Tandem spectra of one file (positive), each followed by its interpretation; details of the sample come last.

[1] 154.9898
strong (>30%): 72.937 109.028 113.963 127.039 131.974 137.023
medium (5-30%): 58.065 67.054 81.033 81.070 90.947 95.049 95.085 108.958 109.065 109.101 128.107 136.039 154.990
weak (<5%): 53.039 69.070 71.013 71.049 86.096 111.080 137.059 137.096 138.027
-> Likely iron adduct ion: FeC4H7N2O+. Retention 2.1 min.

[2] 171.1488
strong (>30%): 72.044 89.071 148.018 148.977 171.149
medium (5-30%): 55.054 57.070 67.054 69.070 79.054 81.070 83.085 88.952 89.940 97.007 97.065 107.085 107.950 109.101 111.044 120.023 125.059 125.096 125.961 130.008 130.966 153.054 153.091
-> C9H19N2O+; most likely C9H18N2O as [M+H]+. No structure assigned. Retention 2.1 min.

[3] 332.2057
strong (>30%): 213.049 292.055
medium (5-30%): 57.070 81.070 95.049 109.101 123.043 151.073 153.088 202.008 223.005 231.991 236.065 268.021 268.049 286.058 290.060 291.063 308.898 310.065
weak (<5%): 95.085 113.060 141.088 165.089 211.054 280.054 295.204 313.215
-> Tentative composition C16H30NO6+. A better scan would help confirm this. Much of the strong signal is not assigned to this ion. Retention 2.2 min.

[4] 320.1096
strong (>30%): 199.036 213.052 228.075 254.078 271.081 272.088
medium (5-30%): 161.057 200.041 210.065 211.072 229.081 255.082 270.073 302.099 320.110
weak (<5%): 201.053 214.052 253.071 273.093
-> C14H19NNaO6+; most likely C14H19NO6 as [M+Na]+. No structure assigned. Retention 2.2 min.
Fragment ions: 320.110 C14H19NNaO6+ precursor; 302.099 C14H17NNaO5+ loss of H2O; 272.088 C13H15NNaO4+ loss of CH4O2; 228.075 C12H13NaO3+•; 213.052 C11H10NaO3+; 211.072 C12H12NaO2+; 199.036 C10H8NaO3+; 161.057 C8H10NaO2+

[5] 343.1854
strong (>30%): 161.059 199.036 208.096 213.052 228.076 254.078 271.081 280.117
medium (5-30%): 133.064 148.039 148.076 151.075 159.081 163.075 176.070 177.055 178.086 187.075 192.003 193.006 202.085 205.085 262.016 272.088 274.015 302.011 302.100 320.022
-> C16H27N2O6+; most likely C16H23NO6 as [M+NH4]+. No structure assigned. Retention 2.2 min.
Fragment ions: 280.117 C14H18NO5+ loss of C2H9NO; 254.078 C12H14O6+•; 208.096 C11H14NO3+; 187.075 C12H11O2+; 178.086 C10H12NO2+; 177.055 C10H9O3+; 176.070 C10H10NO2+; 163.075 C10H11O2+; 161.059 C10H9O2+; 159.081 C11H11O+; 151.075 C9H11O2+; 148.076 C9H10NO+; 148.039 C8H6NO2+; 133.064 C9H9O+

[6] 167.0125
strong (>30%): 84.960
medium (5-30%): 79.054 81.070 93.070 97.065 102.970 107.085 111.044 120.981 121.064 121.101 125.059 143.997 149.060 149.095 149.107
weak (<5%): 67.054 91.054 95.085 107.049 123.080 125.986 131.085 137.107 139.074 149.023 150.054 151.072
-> Likely calcium adduct ion: CaC5H7N2O2+. A better scan would help confirm this. Retention 2.2 min.

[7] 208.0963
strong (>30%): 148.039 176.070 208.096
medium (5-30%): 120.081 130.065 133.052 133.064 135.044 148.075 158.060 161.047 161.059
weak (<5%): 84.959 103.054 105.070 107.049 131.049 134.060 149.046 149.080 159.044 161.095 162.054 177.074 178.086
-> C11H14NO3+; most likely C11H13NO3 as [M+H]+. No structure assigned. Retention 2.3 min.
Fragment ions: 208.096 C11H14NO3+ precursor; 178.086 C10H12NO2+ loss of CH2O; 176.070 C10H10NO2+ loss of CH4O; 161.059 C10H9O2+ loss of CH5NO; 161.047 C9H7NO2+•; 159.044 C10H7O2+ loss of CH7NO; 158.060 C10H8NO+ loss of CH6O2; 148.075 C9H10NO+ loss of C2H4O2; 148.039 C8H6NO2+ loss of C3H8O; 135.044 C8H7O2+ loss of C3H7NO; 134.060 C8H8NO+ loss of C3H6O2; 133.064 C9H9O+ loss of C2H5NO2; 131.049 C9H7O+ loss of C2H7NO2; 130.065 C9H8N+ loss of C2H6O3; 120.081 C8H10N+ loss of C3H4O3; 107.049 C7H7O+; 105.070 C8H9+; 103.054 C8H7+

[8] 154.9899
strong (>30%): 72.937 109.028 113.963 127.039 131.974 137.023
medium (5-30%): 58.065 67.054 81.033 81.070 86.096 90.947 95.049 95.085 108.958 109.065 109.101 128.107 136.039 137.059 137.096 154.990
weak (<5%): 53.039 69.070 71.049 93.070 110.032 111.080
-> Likely iron adduct ion: FeC4H7N2O+. Retention 2.3 min.

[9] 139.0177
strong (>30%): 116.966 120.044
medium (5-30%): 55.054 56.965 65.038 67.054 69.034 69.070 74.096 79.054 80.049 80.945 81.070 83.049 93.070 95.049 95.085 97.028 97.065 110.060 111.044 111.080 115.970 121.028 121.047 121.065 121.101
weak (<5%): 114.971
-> Low-mass fragments fit 65.038 C5H5+, 55.054 C4H7+. No formula scored well. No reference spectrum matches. Retention 2.3 min.

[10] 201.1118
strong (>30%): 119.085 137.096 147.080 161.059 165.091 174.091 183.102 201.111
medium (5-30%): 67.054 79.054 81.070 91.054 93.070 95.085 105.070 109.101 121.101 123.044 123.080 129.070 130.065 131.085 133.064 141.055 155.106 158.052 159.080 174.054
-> C10H17O4+; most likely C10H16O4 as [M+H]+. No structure assigned. Retention 2.3 min.
Fragment ions: 201.111 C10H17O4+ precursor; 183.102 C10H15O3+ loss of H2O; 165.091 C10H13O2+ loss of 2 H2O; 155.106 C9H15O2+ loss of CH2O2; 147.080 C10H11O+ loss of 3 H2O; 141.055 C7H9O3+ loss of C3H8O; 137.096 C9H13O+ loss of CH2O2 + H2O; 133.064 C9H9O+ loss of CH8O3; 129.070 C10H9+ loss of H8O4; 123.080 C8H11O+ loss of C2H6O3; 123.044 C7H7O2+ loss of C3H10O2; 119.085 C9H11+ loss of CH6O4; 109.101 C8H13+ loss of C2H4O4; 105.070 C8H9+ loss of C2H8O4; 95.085 C7H11+; 93.070 C7H9+; 91.054 C7H7+; 81.070 C6H9+; 79.054 C6H7+; 67.054 C5H7+

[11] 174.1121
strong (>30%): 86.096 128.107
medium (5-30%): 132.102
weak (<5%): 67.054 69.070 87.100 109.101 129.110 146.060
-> Tentatively N-acetyl-l-leucine, CC(=O)NC(CC(C)C)C(=O)O or a related isomer (C8H15NO3, [M+H]+). Likely class: Carboxylic acids and derivatives. Retention 2.4 min.
Fragment ions: 132.102 C6H14NO2+ loss of C2H2O; 128.107 C7H14NO+ loss of CH2O2; 86.096 C5H12N+ loss of C3H4O3
Candidates for C8H15NO3 [M+H]+, with the chance of each: 0.64 N-acetyl-l-leucine, CC(=O)NC(CC(C)C)C(=O)O; 0.06 N-Acetyl-allo-isoleucine, CCC(C)C(NC(C)=O)C(=O)O; 0.06 N-acetyl-d-norleucine, CCCCC(NC(C)=O)C(=O)O; 0.24 other

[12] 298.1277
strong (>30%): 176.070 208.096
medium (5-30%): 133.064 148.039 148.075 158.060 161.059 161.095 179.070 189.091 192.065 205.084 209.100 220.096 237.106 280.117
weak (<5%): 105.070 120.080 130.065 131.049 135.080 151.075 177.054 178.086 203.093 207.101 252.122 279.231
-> Tentatively Triticone E, CCC=C1C=CC(=O)C(O)C12C(=O)N(OC)C(C)(O)C2O (C14H19NO6, [M+H]+). Retention 2.4 min.
Fragment ions: 280.117 C14H18NO5+ loss of H2O; 220.096 C12H14NO3+ loss of C2H6O3; 208.096 C11H14NO3+ loss of C3H6O3; 192.065 C10H10NO3+; 189.091 C12H13O2+; 179.070 C10H11O3+; 178.086 C10H12NO2+; 177.054 C10H9O3+; 176.070 C10H10NO2+; 161.095 C11H13O+; 161.059 C10H9O2+; 158.060 C10H8NO+; 148.075 C9H10NO+; 148.039 C8H6NO2+; 133.064 C9H9O+; 130.065 C9H8N+
Candidates for C14H19NO6 [M+H]+, with the chance of each: 0.53 Triticone E, CCC=C1C=CC(=O)C(O)C12C(=O)N(OC)C(C)(O)C2O; 0.47 other

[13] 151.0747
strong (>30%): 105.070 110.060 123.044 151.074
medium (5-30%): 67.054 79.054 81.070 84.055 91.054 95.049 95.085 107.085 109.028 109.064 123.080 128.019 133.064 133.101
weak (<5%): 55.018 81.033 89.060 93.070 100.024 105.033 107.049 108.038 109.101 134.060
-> The ion is C9H11O2+. Retention 2.4 min.
Fragment ions: 151.074 C9H11O2+ precursor; 133.064 C9H9O+ loss of H2O; 123.080 C8H11O+ loss of CO; 123.044 C7H7O2+ loss of C2H4; 109.064 C7H9O+ loss of C2H2O; 109.028 C6H5O2+ loss of C3H6; 107.085 C8H11+ loss of CO2; 105.070 C8H9+ loss of CH2O2; 95.085 C7H11+ loss of C2O2; 95.049 C6H7O+ loss of C3H4O; 93.070 C7H9+ loss of C2H2O2; 91.054 C7H7+ loss of C2H4O2; 81.070 C6H9+ loss of C3H2O2; 81.033 C5H5O+ loss of C4H6O; 79.054 C6H7+ loss of C3H4O2; 67.054 C5H7+ loss of C4H4O2

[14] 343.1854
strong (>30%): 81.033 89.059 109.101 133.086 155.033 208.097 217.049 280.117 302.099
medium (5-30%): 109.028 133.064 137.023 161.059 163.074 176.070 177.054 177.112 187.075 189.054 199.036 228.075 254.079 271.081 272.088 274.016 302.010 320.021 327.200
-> Likely calcium adduct ion: CaC10H31N4O6+. Retention 2.4 min.

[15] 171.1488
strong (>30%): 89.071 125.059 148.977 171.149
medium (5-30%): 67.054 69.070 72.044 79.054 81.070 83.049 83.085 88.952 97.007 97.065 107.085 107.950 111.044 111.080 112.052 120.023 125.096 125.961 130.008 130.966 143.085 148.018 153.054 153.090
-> C9H19N2O+; most likely C9H18N2O as [M+H]+. No structure assigned. Much of the strong signal is not assigned to this ion. Retention 2.4 min.

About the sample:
Source: Alternaria
MS platform: Q Exactive
Method: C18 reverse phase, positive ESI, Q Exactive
Time: 3 weeks
Extract: ethyl acetate
Material: fungal culture extract
Title: Chemical and Genetic Fungal Diversity
